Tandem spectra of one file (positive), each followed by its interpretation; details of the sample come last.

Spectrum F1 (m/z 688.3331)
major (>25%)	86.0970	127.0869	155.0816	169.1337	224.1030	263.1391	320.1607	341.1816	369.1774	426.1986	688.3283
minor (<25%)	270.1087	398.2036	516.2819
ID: Fragments with one fitting formula: 127.0869 C6H11N2O+, 86.0970 C5H12N+. Eluted at 3.6 min.

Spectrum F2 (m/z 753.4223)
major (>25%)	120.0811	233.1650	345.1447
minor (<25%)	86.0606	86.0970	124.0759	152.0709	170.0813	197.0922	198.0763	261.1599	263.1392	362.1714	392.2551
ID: Fragments with one fitting formula: 152.0709 C8H10NO2+, 120.0811 C8H10N+, 86.0970 C5H12N+. Eluted at 3.7 min.

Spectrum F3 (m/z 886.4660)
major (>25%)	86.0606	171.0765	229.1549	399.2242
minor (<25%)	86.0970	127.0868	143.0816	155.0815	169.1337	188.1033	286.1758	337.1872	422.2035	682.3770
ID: Fragments with one fitting formula: 171.0765 C7H11N2O3+, 143.0816 C6H11N2O2+, 86.0970 C5H12N+, 86.0606 C4H8NO+. Eluted at 3.9 min.

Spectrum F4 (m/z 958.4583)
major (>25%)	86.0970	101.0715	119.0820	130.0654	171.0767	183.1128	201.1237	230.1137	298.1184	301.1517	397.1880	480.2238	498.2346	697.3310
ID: Fragments with one fitting formula: 130.0654 C9H8N+, 101.0715 C4H9N2O+, 86.0970 C5H12N+. Eluted at 4.0 min.

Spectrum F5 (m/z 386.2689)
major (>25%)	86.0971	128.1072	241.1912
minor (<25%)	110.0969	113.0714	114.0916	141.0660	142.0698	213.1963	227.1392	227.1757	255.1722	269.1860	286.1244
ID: Fragments with one fitting formula: 141.0660 C6H9N2O2+, 128.1072 C7H14NO+, 114.0916 C6H12NO+, 113.0714 C5H9N2O+, 110.0969 C7H12N+, 86.0971 C5H12N+. Eluted at 4.0 min.

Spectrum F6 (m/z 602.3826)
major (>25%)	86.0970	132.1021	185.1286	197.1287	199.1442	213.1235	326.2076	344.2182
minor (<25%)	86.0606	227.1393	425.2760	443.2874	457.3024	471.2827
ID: Fragments with one fitting formula: 86.0970 C5H12N+, 86.0606 C4H8NO+. Eluted at 4.0 min.

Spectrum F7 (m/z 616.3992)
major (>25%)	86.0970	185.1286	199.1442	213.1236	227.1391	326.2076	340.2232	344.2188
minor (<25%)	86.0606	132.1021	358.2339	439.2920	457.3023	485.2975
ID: Fragments with one fitting formula: 86.0970 C5H12N+, 86.0606 C4H8NO+. Eluted at 4.2 min.

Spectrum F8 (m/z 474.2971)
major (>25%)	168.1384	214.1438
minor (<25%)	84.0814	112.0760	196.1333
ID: Fragments with one fitting formula: 112.0760 C6H10NO+. Tentative formulas, best first: C24H45NO6P+ (score 0.50, explains 95%); C26H40N3O5+ (score 0.10, explains 97%). Eluted at 4.4 min.

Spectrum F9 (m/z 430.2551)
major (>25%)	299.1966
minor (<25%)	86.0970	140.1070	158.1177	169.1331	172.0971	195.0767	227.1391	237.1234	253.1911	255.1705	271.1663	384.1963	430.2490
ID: Fragments with one fitting formula: 86.0970 C5H12N+. Tentative formulas, best first: C20H36N3O7+ (score 0.25, explains 92%). Eluted at 4.4 min.

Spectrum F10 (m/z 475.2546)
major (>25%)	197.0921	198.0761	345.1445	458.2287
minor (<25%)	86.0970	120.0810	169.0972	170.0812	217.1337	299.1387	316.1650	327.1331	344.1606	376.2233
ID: Mass differences fit NH3 to 458.2287. Tentative formulas, best first: C24H35N4O6+ (score 0.73, explains 100%). If right, neutral C24H34N4O6, [M+H]+. Under C24H35N4O6+: fragments: 458.2287 C24H32N3O6+, 376.2233 C20H30N3O4+, 345.1445 C18H21N2O5+, 344.1606 C18H22N3O4+, 327.1331 C18H19N2O4+, 316.1650 C17H22N3O3+, 299.1387 C17H19N2O3+, 217.1337 C13H17N2O+, 198.0761 C9H12NO4+, 197.0921 C9H13N2O3+, 170.0812 C8H12NO3+, 169.0972 C8H13N2O2+, 120.0810 C8H10N+, 86.0970 C5H12N+. Eluted at 4.5 min.

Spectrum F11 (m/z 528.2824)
major (>25%)	86.0970 [C5H12N+]	173.0598 [C11H9O2+]	176.1183 [C10H14N3+]	227.1754 [C12H23N2O2+]	335.2077 [C17H27N4O3+ (C10H11NO3 lost)]	369.1921 [C20H25N4O3+ (C7H13NO3 lost)]	528.2834 [precursor]
minor (<25%)	117.0702 [C9H9+]	130.0500 [C5H8NO3+]	149.1074 [C9H13N2+]	182.1540 [C11H20NO+]	210.1026 [C13H12N3+]	289.2025	342.1813 [C19H24N3O3+ (C8H14N2O3 lost)]
ID: Likely formula C27H37N5O6 ([M+H]+, ion C27H38N5O6+). Eluted at 4.5 min.

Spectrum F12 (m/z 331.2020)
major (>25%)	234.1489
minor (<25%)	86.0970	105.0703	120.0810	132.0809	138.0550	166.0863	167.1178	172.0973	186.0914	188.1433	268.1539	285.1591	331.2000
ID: Tentative formulas, best first: C19H27N2O3+ (score 0.70, explains 96%). If right, neutral C19H26N2O3, [M+H]+. Under C19H27N2O3+: assigned ions: 285.1591 C17H21N2O2+, 234.1489 C14H20NO2+, 188.1433 C13H18N+, 186.0914 C12H12NO+, 172.0973 C8H14NO3+, 166.0863 C9H12NO2+, 138.0550 C7H8NO2+, 120.0810 C8H10N+, 86.0970 C5H12N+. Eluted at 4.8 min.

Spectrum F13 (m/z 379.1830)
major (>25%)	86.0970 [C5H12N+]	120.0810 [C8H10N+]	220.0968 [C12H14NO3+ (C5H14NNaO3 lost)]
minor (<25%)	101.0238 [C4H5O3+]	132.1020 [C6H14NO2+]	136.0757 [C8H10NO+]	202.0863 [C12H12NO2+ (C5H16NNaO4 lost)]	220.1329	248.0916
ID: Tentative composition C17H28N2NaO6+. This ion alone may not settle the call. Eluted at 4.8 min.

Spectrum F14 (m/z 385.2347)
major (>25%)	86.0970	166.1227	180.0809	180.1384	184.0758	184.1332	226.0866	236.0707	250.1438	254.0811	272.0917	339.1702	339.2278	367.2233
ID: Mass differences fit H2O to 367.2233, CH2O2 to 339.2278. Fragments with one fitting formula: 86.0970 C5H12N+. Eluted at 4.8 min.

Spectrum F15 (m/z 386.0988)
major (>25%)	86.0970	229.0608 [C12H9N2O3+ (C6H7NO4 lost)]	256.0717 [C13H10N3O3+ (C5H6O4 lost)]	257.0557 [C13H9N2O4+ (C5H7NO3 lost)]	294.0873 [C16H12N3O3+ (C2H4O4 lost)]	322.0823 [C17H12N3O4+ (CH2O2 + H2O lost)]	340.0930 [C17H14N3O5+ (CH2O2 lost)]	350.0773 [C18H12N3O5+ (2 H2O lost)]	368.0879 [C18H14N3O6+ (H2O lost)]
minor (<25%)	128.1073	183.0554 [C11H7N2O+]	227.1387	231.1704	386.0999 [precursor]
ID: Likely formula C18H15N3O7 ([M+H]+, ion C18H16N3O7+). Likely class: Carboxylic acids and derivatives. Eluted at 4.9 min.
Chance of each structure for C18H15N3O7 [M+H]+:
  0.18 O=C(O)CCC(NC(=O)c1nc(C(=O)O)cc2c1[nH]c1ccccc12)C(=O)O (in silico)
  0.82 not listed

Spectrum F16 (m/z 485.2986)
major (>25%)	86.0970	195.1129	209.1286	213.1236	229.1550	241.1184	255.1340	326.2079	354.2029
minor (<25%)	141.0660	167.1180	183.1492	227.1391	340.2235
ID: Fragments with one fitting formula: 141.0660 C6H9N2O2+, 86.0970 C5H12N+. Eluted at 5.0 min.

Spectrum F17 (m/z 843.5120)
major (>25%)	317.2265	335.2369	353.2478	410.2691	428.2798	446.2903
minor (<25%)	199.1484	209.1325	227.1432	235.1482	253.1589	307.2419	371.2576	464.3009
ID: Unassigned. Eluted at 5.0 min.

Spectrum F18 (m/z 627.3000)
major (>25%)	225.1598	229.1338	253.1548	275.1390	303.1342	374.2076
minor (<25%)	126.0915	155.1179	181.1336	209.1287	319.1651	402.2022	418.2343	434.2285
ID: Unassigned. Eluted at 5.1 min.

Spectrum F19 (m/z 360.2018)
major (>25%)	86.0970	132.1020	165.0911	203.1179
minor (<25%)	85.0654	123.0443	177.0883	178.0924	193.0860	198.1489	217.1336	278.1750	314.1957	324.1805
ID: Mass differences fit 2 H2O to 324.1805, C6H10O5 to 198.1489. Fragments with one fitting formula: 86.0970 C5H12N+, 85.0654 C5H9O+. Eluted at 5.1 min.

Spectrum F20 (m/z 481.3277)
major (>25%)	252.1206	317.2264 [C24H29+ (C2H16N2O6 lost)]	335.2368 [C24H31O+ (C2H14N2O5 lost)]	410.2690 [C26H36NO3+ (H9NO3 lost)]	428.2797 [C26H38NO4+ (2 H2O + NH3 lost)]
minor (<25%)	153.0523	184.1332 [C10H18NO2+]	209.1323 [C16H17+]	227.1430 [C16H19O+]	235.1480 [C18H19+]	253.1586 [C18H21O+]	353.2474 [C24H33O2+ (C2H12N2O4 lost)]	446.2902 [C26H40NO5+ (H2O + NH3 lost)]	464.3007 [C26H42NO6+ (NH3 lost)]
ID: [M+NH4]+ of C26H41NO6; best candidate, uncertain: 7-oxo-glycodeoxycholate, CC(CCC(=O)NCC(=O)O)C1CCC2C3C(=O)CC4CC(O)CCC4(C)C3CC(O)C12C. Likely class: Steroids and steroid derivatives. Eluted at 5.3 min.
Chance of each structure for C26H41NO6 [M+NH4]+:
  0.58 7-oxo-glycodeoxycholate, CC(CCC(=O)NCC(=O)O)C1CCC2C3C(=O)CC4CC(O)CCC4(C)C3CC(O)C12C
  0.42 not listed

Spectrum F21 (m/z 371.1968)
major (>25%)	258.1101 [C13H17NNaO3+ (C6H11NO lost)]	272.1258 [C14H19NNaO3+ (C5H9NO lost)]	371.1951 [precursor]
minor (<25%)	86.0970 [C5H12N+]	140.0683 [C5H11NNaO2+]	154.0839 [C6H13NNaO2+]	159.0418 [C8H8NaO2+]	188.0684 [C9H11NNaO2+ (C10H17NO2 lost)]	212.1071	224.1259 [C10H19NNaO3+ (C9H9NO lost)]	254.1152 [C14H17NNaO2+ (C5H11NO2 lost)]	258.0739 [C12H13NNaO4+ (C7H15N lost)]	330.1342	353.2474
ID: Likely formula C19H28N2O4 ([M+Na]+, ion C19H28N2NaO4+). This ion alone may not settle the call. Eluted at 5.4 min.

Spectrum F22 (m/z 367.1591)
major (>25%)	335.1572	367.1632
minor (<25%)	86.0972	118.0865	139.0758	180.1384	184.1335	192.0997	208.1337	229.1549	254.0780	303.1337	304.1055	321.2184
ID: Fragments with one fitting formula: 118.0865 C5H12NO2+, 86.0972 C5H12N+. Eluted at 5.4 min.

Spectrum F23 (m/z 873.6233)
major (>25%)	319.2420 [C24H31+]	337.2526 [C24H33O+]	354.2792 [C24H36NO+]	412.2848 [C26H38NO3+]	430.2954 [C26H40NO4+]
minor (<25%)	76.0400 [C2H6NO2+]	158.0814 [C7H12NO3+]	209.1326 [C16H17+]	213.1640 [C16H21+]	227.1434 [C16H19O+]	227.1787 [C17H23+]	372.2900 [C24H38NO2+]	448.3059 [C26H42NO5+]	466.3169 [C26H44NO6+]
ID: Likely formula C50H81NO10 ([M+NH4]+, ion C50H85N2O10+). Eluted at 5.4 min.
Chance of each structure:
  0.20 CC(CCC(=O)NCC(=O)OC1CCC2(C)C(C1)CC(O)C1C2CC(O)C2(C)C(C(C)CCC(=O)O)CCC12)C1CCC2C3C(O)CC4CC(O)CCC4(C)C3CC(O)C12C as [M+NH4]+
  0.06 CC(CCC(=O)NC(O)C(O)NC(=O)CCC(C)C1CCC2C3C(O)CC4CC(O)CCC4(C)C3CC(O)C12C)C1CCC2C3C(O)CC4CC(O)CCC4(C)C3CC(O)C12C as [M+H]+ (in silico)
  0.05 CC(CCC(=O)OC1CCC2(C)C(C1)CC(O)C1C2CC(O)C2(C)C(C(C)CCC(=O)NCC(=O)O)CCC12)C1CCC2C3C(O)CC4CC(O)CCC4(C)C3CC(O)C12C as [M+NH4]+
  0.69 not listed

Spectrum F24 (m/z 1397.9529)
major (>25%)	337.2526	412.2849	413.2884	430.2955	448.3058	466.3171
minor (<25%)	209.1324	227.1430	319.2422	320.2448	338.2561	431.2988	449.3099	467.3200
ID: No annotation. Eluted at 5.4 min.

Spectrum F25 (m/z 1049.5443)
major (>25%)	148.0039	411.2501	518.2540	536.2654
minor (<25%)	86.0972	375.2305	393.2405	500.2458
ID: The ion is C52H86N2NaO14S2+. Likely class: Steroids and steroid derivatives. Eluted at 5.5 min.

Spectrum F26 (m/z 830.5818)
major (>25%)	335.2370 [C24H31O+]	353.2477 [C24H33O2+]	371.2583 [C24H35O3+]	389.2688 [C24H37O4+]	407.2795 [C24H39O5+]
minor (<25%)	227.1430	235.1485 [C18H19+]	243.1379 [C16H19O2+]	245.1535 [C16H21O2+]	253.1584 [C18H21O+]	271.1691 [C18H23O2+]	307.2430 [C23H31+]	317.2267 [C24H29+]	424.3053 [C24H42NO5+]
ID: [2M+NH4]+ of C24H38O5; a weak lead is 7-Ketodeoxycholic acid, CC(CCC(=O)O)C1CCC2C3C(=O)CC4CC(O)CCC4(C)C3CC(O)C12C or something close to it. This ion alone may not settle the call. Eluted at 5.6 min.

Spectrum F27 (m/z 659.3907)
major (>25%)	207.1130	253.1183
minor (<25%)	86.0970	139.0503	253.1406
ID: Fragments with one fitting formula: 139.0503 C6H7N2O2+. Tentative formulas, best first: C36H55N2O9+ (score 0.10, explains 93%). Eluted at 5.6 min.

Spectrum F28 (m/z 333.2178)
major (>25%)	234.1488 [C14H20NO2+ (C5H9NO lost)]
minor (<25%)	86.0960 [C5H12N+]	105.0702 [C8H9+]	120.0810	132.0809 [C9H10N+]	174.1278 [C12H16N+ (C7H13NO3 lost)]	186.1490 [C10H20NO2+ (C9H9NO lost)]	188.1434 [C13H18N+ (C6H11NO3 lost)]	216.1359	260.1257	333.2193 [precursor]
ID: Likely formula C19H28N2O3 ([M+H]+, ion C19H29N2O3+). Likely class: Carboxylic acids and derivatives. Eluted at 5.7 min.
Chance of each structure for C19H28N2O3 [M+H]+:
  0.15 CC(C)CC(NC(Cc1ccccc1)C(=O)O)C(=O)N1CCCC1 (in silico)
  0.03 CC(C)CC(NC(Cc1ccccc1)C(=O)N1CCCC1)C(=O)O (in silico)
  0.82 not listed

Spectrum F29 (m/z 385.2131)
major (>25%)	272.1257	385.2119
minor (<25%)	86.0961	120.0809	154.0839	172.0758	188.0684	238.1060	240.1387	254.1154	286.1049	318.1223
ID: Tentative composition C22H29N2O4+. Eluted at 5.8 min.

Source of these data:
Mass spectrometer: Q Exactive
Extract: PPL SPE, acidified to pH 2
Medium: iron-free medium
Run type: medium control
Dataset: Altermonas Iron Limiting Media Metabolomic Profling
